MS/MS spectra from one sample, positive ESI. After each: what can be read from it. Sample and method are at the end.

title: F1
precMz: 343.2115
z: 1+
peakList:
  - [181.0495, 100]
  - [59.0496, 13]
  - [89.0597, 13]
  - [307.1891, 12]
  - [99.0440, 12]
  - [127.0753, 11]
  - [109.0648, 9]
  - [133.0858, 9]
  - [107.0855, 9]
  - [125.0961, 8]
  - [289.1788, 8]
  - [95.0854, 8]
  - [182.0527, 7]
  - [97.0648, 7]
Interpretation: Likely formula C18H30O6 ([M+H]+, ion C18H31O6+). Estimated probability 0.77. Retention 155 s.
Assigned peaks: 307.1891 = C18H27O4+ (loss of 2 H2O); 289.1788 = C18H25O3+ (loss of 3 H2O); 181.0495 = C9H9O4+; 133.0858 = C6H13O3+; 127.0753 = C7H11O2+; 125.0961 = C8H13O+; 109.0648 = C7H9O+; 107.0855 = C8H11+; 99.0440 = C5H7O2+; 97.0648 = C6H9O+; 95.0854 = C7H11+; 89.0597 = C4H9O2+; 59.0496 = C3H7O+

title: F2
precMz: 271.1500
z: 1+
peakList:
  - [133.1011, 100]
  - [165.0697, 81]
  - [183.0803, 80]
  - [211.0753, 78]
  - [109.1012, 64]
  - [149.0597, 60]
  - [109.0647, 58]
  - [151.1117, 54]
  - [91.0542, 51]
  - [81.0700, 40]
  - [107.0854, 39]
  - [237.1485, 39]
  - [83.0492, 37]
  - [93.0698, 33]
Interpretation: Ion formula probably C12H24NaO5+. Another ion of the same compound would help confirm this. Estimated probability 0.76. Retention 157 s.
Assigned peaks: 151.1117 = C10H15O+; 133.1011 = C10H13+; 109.1012 = C8H13+; 109.0647 = C7H9O+; 107.0854 = C8H11+; 93.0698 = C7H9+; 91.0542 = C7H7+; 83.0492 = C5H7O+; 81.0700 = C6H9+

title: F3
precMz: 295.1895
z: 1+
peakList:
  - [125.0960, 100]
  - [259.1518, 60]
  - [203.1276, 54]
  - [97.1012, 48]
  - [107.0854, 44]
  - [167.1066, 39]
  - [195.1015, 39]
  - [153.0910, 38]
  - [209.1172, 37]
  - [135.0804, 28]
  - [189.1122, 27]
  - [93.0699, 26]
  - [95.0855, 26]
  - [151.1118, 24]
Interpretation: Likely formula C17H26O4 ([M+H]+, ion C17H27O4+). This scan alone may not settle the call. Estimated probability 0.80. Retention 159 s.
Assigned peaks: 209.1172 = C12H17O3+ (loss of C5H10O); 203.1276 = C10H19O4+ (loss of C7H8); 195.1015 = C11H15O3+; 189.1122 = C9H17O4+; 167.1066 = C10H15O2+; 153.0910 = C9H13O2+; 151.1118 = C10H15O+; 135.0804 = C9H11O+; 125.0960 = C8H13O+; 107.0854 = C8H11+; 97.1012 = C7H13+; 95.0855 = C7H11+; 93.0699 = C7H9+

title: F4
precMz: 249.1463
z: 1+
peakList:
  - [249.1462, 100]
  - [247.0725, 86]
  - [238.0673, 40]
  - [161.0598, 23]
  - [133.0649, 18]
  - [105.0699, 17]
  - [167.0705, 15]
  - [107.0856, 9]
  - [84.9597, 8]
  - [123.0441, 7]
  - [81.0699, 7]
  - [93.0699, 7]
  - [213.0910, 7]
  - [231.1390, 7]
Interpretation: Composition C13H22NaO3+; not identified further. Another ion of the same compound would help confirm this. Retention 161 s.

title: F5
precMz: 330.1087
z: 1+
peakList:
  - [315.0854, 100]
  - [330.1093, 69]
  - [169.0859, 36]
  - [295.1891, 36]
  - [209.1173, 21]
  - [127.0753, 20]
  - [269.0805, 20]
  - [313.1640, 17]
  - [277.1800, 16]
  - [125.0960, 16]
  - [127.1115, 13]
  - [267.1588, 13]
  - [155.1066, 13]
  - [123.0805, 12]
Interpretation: Small ions: 155.1066 C9H15O2+, 127.0753 C7H11O2+, 123.0805 C8H11O+. Retention 163 s.

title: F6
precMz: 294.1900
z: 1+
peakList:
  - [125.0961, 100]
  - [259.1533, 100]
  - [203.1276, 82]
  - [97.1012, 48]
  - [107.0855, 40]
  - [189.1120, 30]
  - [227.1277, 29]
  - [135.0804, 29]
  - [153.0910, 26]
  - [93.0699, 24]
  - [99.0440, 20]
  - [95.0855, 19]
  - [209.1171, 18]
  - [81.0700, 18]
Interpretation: Probably MG 10:1;O2, C13H24O6, as [M+NH4]+. Estimated probability 0.75. Retention 165 s.
Assigned peaks: 259.1533 = C13H23O5+ (loss of H2O + NH3); 227.1277 = C12H19O4+ (loss of CH9NO2); 209.1171 = C12H17O3+ (loss of CH11NO3); 203.1276 = C10H19O4+ (loss of C3H9NO2); 189.1120 = C9H17O4+; 153.0910 = C9H13O2+; 135.0804 = C9H11O+; 125.0961 = C8H13O+; 107.0855 = C8H11+; 99.0440 = C5H7O2+; 97.1012 = C7H13+; 95.0855 = C7H11+; 93.0699 = C7H9+; 81.0700 = C6H9+

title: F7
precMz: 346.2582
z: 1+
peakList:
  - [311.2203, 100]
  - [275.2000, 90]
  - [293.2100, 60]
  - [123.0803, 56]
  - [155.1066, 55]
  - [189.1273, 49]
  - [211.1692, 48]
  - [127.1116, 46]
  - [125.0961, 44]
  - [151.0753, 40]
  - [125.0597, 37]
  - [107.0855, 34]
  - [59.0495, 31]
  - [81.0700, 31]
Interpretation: Likely formula C18H32O5 ([M+NH4]+, ion C18H36NO5+). Estimated probability 0.80. Retention 165 s.
Assigned peaks: 311.2203 = C18H31O4+ (loss of H2O + NH3); 293.2100 = C18H29O3+ (loss of 2 H2O + NH3); 275.2000 = C18H27O2+ (loss of H9NO3); 211.1692 = C13H23O2+; 189.1273 = C13H17O+; 155.1066 = C9H15O2+; 151.0753 = C9H11O2+; 127.1116 = C8H15O+; 125.0961 = C8H13O+; 125.0597 = C7H9O2+; 123.0803 = C8H11O+; 107.0855 = C8H11+; 81.0700 = C6H9+; 59.0495 = C3H7O+

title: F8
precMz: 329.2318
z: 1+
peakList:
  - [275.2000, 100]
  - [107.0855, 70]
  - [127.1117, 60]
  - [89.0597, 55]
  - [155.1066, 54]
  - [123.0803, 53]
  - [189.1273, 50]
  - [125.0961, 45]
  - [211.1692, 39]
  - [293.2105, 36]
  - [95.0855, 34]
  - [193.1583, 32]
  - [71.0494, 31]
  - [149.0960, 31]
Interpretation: Likely formula C18H32O5 ([M+H]+, ion C18H33O5+). This scan alone may not settle the call. Estimated probability 0.79. Retention 166 s.
Assigned peaks: 293.2105 = C18H29O3+ (loss of 2 H2O); 275.2000 = C18H27O2+ (loss of 3 H2O); 211.1692 = C13H23O2+; 193.1583 = C13H21O+; 155.1066 = C9H15O2+; 149.0960 = C10H13O+; 127.1117 = C8H15O+; 125.0961 = C8H13O+; 123.0803 = C8H11O+; 107.0855 = C8H11+; 95.0855 = C7H11+; 71.0494 = C4H7O+

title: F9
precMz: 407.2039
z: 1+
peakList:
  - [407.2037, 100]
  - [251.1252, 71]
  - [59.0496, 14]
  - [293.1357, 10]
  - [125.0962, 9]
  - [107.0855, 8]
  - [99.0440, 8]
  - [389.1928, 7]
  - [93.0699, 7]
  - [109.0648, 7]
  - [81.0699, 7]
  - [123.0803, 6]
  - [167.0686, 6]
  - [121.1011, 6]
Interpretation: Ion formula probably C20H32NaO7+. This spectrum alone may not be enough to confirm it. Estimated probability 0.64. Retention 166 s.
Assigned peaks: 407.2037 = precursor; 389.1928 = C20H30NaO6+ (loss of H2O); 293.1357 = C14H22NaO5+; 251.1252 = C12H20NaO4+; 167.0686 = C7H12NaO3+; 125.0962 = C8H13O+; 123.0803 = C8H11O+; 121.1011 = C9H13+; 109.0648 = C7H9O+; 107.0855 = C8H11+; 99.0440 = C5H7O2+; 93.0699 = C7H9+; 81.0699 = C6H9+; 59.0496 = C3H7O+

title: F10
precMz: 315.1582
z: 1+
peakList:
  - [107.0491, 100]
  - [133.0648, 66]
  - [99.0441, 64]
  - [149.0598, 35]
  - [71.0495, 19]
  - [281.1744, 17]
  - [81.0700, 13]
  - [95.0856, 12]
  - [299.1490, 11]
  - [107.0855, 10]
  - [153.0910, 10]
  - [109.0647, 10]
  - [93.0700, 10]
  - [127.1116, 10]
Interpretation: [M+H]+ of C19H22O4; probably Platyphyllonol, O=C(CCc1ccc(O)cc1)CC(O)CCc1ccc(O)cc1 or a near isomer. Estimated probability 0.77. Retention 167 s.
Candidates for C19H22O4 [M+H]+, with the chance of each: Platyphyllonol, O=C(CCc1ccc(O)cc1)CC(O)CCc1ccc(O)cc1 (36%); none of these (64%)
Assigned peaks: 153.0910 = C9H13O2+; 149.0598 = C9H9O2+; 133.0648 = C9H9O+; 127.1116 = C8H15O+; 109.0647 = C7H9O+; 107.0855 = C8H11+; 107.0491 = C7H7O+; 99.0441 = C5H7O2+; 95.0856 = C7H11+; 93.0700 = C7H9+; 81.0700 = C6H9+; 71.0495 = C4H7O+

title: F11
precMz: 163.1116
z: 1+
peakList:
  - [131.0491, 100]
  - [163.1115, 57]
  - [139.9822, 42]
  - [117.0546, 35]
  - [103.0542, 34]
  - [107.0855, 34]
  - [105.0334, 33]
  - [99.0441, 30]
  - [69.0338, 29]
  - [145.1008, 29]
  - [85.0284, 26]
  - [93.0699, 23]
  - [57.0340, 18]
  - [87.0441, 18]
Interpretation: Ion formula probably C11H15O+. Estimated probability 0.77. Retention 167 s.
Assigned peaks: 163.1115 = precursor; 145.1008 = C11H13+ (loss of H2O); 107.0855 = C8H11+ (loss of C3H4O); 105.0334 = C7H5O+ (loss of C4H10); 103.0542 = C8H7+ (loss of C3H8O); 93.0699 = C7H9+ (loss of C4H6O); 69.0338 = C4H5O+ (loss of C7H10); 57.0340 = C3H5O+

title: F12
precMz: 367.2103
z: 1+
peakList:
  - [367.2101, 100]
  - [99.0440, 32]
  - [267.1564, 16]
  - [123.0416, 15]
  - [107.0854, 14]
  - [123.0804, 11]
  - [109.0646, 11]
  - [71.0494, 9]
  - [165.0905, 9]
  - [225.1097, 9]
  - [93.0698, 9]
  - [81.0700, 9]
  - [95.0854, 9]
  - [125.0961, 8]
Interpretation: Likely formula C20H30O6 ([M+H]+, ion C20H31O6+). This scan alone may not settle the call. Estimated probability 0.73. Retention 168 s.
Assigned peaks: 367.2101 = precursor; 165.0905 = C10H13O2+; 125.0961 = C8H13O+; 123.0804 = C8H11O+; 109.0646 = C7H9O+; 107.0854 = C8H11+; 99.0440 = C5H7O2+; 95.0854 = C7H11+; 93.0698 = C7H9+; 81.0700 = C6H9+; 71.0494 = C4H7O+

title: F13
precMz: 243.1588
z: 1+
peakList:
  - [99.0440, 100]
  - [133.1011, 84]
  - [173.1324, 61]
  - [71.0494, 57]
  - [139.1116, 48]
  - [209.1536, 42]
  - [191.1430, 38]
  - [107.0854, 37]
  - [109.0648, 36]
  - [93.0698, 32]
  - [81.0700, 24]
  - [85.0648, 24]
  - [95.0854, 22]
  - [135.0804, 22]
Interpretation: Likely formula C13H22O4 ([M+H]+, ion C13H23O4+). Estimated probability 0.90. Retention 169 s.
Assigned peaks: 139.1116 = C9H15O+; 133.1011 = C10H13+; 109.0648 = C7H9O+; 107.0854 = C8H11+; 99.0440 = C5H7O2+; 95.0854 = C7H11+; 93.0698 = C7H9+; 85.0648 = C5H9O+; 81.0700 = C6H9+; 71.0494 = C4H7O+

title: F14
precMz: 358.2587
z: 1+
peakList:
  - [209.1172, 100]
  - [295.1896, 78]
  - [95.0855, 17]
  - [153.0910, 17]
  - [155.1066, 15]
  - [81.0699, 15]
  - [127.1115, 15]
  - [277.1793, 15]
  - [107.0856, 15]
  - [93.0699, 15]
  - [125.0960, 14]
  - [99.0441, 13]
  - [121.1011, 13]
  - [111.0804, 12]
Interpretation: Ion formula probably C19H36NO5+. Estimated probability 0.64. Retention 170 s.
Assigned peaks: 295.1896 = C17H27O4+ (loss of C2H9NO); 277.1793 = C17H25O3+ (loss of C2H11NO2); 155.1066 = C9H15O2+; 153.0910 = C9H13O2+; 127.1115 = C8H15O+; 125.0960 = C8H13O+; 121.1011 = C9H13+; 111.0804 = C7H11O+; 107.0856 = C8H11+; 99.0441 = C5H7O2+; 95.0855 = C7H11+; 93.0699 = C7H9+; 81.0699 = C6H9+

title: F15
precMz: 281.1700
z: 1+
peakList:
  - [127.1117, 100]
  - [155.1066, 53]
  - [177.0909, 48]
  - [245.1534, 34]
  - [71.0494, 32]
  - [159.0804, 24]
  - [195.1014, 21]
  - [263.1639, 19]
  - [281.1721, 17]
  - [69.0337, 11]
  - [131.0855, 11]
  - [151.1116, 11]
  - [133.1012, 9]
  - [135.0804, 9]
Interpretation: Small ions: 151.1116 C10H15O+, 135.0804 C9H11O+, 133.1012 C10H13+, 131.0855 C10H11+, 127.1117 C8H15O+, 71.0494 C4H7O+, 69.0337 C4H5O+. Formula candidates: C11H25N2O6+ (score 0.09, explains 61%). Retention 170 s.

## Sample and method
Source given for the study: environmental samples
Instrument: Q Exactive
Preparation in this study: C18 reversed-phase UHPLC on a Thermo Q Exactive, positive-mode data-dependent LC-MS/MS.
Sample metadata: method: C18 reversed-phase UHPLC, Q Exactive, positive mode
Project: EMP 500 Metabolomics
Accession: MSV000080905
